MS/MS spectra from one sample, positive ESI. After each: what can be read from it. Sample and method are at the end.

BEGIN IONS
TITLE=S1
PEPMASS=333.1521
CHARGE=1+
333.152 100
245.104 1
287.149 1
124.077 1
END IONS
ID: Likely formula C13H26O8 ([M+Na]+, ion C13H26NaO8+). A better scan would help confirm this. (p = 0.74). It comes off at 122 s.
Fragment ions: 333.152: precursor; 287.149: C12H24NaO6+ loss of CH2O2; 245.104: C11H17O6+ loss of C2H9NaO2

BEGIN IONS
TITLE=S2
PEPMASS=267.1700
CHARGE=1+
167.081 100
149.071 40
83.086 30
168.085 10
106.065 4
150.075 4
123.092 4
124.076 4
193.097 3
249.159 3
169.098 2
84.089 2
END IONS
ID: Ion formula probably C14H23N2O3+. (p = 0.86). It comes off at 122 s.
Fragment ions: 167.081: C8H11N2O2+; 149.071: C8H9N2O+; 106.065: C7H8N+; 83.086: C6H11+

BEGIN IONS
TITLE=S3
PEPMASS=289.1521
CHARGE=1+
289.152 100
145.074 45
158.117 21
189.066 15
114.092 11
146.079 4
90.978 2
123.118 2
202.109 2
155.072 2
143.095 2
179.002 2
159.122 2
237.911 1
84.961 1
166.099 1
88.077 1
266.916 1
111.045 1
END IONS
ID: Ion formula probably C14H22N2NaO3+. (p = 0.69). It comes off at 123 s.
Fragment ions: 289.152: precursor; 158.117: C8H16NO2+; 145.074: C7H10N2Na+; 114.092: C6H12NO+; 90.978: C3NaO2+

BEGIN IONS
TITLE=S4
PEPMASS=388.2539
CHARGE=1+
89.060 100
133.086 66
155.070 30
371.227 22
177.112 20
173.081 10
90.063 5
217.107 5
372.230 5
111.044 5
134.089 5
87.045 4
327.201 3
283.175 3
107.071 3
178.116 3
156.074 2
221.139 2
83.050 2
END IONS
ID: Tentatively Octaethylene glycol, OCCOCCOCCOCCOCCOCCOCCOCCO (C16H34O9, [M+NH4]+). Likely class: Organooxygen compounds. (p = 0.54). It comes off at 123 s.
Fragment ions: 371.227: C16H35O9+ loss of NH3; 177.112: C8H17O4+; 111.044: C6H7O2+; 89.060: C4H9O2+; 87.045: C4H7O2+
Possible structures for C16H34O9 [M+NH4]+ (probability): Octaethylene glycol, OCCOCCOCCOCCOCCOCCOCCOCCO, p=54%; not listed, p=46%

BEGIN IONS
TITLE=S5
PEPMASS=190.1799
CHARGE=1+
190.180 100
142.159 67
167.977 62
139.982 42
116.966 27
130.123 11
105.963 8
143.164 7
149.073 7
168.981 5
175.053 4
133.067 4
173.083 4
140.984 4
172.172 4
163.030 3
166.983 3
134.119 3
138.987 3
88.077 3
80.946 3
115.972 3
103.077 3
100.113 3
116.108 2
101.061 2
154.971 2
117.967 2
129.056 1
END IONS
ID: Likely formula C10H23NO2 ([M+H]+, ion C10H24NO2+). It comes off at 124 s.

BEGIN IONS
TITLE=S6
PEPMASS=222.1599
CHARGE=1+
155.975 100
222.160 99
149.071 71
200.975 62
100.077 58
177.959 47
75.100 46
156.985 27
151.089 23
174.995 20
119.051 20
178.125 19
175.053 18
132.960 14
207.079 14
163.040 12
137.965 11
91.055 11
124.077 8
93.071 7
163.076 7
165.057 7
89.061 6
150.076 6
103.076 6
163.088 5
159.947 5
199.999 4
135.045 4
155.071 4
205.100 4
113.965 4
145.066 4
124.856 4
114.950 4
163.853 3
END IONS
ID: Likely formula C12H19N3O ([M+H]+, ion C12H20N3O+). Much of the strong signal is not assigned to this ion. It comes off at 124 s.

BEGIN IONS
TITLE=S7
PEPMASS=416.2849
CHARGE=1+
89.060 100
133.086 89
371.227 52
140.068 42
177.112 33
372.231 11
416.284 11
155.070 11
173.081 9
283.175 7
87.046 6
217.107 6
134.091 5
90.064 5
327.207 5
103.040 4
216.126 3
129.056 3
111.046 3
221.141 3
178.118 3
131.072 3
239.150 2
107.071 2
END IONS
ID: Likely formula C18H38O9 ([M+NH4]+, ion C18H42NO9+). Likely class: Organooxygen compounds. A better scan would help confirm this. (p = 0.78). It comes off at 124 s.
Fragment ions: 416.284: precursor; 371.227: C16H35O9+ loss of C2H7N; 283.175: C12H27O7+; 217.107: C10H17O5+; 177.112: C8H17O4+; 89.060: C4H9O2+; 87.046: C4H7O2+
Possible structures for C18H38O9 [M+NH4]+ (probability): 3,6,9,12,15,18,21,24-octaoxahexacosan-1-ol, CCOCCOCCOCCOCCOCCOCCOCCOCCO, p=30%; not listed, p=70%

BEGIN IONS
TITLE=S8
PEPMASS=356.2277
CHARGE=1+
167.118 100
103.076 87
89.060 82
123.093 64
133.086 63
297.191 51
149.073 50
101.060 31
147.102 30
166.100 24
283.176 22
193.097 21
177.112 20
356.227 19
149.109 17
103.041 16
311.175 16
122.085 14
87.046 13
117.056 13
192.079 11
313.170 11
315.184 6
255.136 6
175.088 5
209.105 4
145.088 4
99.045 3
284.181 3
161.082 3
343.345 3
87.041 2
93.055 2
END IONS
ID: Fragments with one fitting formula: 123.093 C7H11N2+, 89.060 C4H9O2+, 87.046 C4H7O2+. Possible markers: 89.060 (polyethylene glycol unit). It comes off at 125 s.

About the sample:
Organism: Homo sapiens
Instrument: Q Exactive
Preparation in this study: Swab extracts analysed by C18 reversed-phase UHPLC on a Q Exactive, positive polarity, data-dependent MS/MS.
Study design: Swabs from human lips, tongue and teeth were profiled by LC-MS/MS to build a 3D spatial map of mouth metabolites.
Method: C18 RP-UHPLC, Q Exactive, positive mode
Material: mouth swab
Dataset: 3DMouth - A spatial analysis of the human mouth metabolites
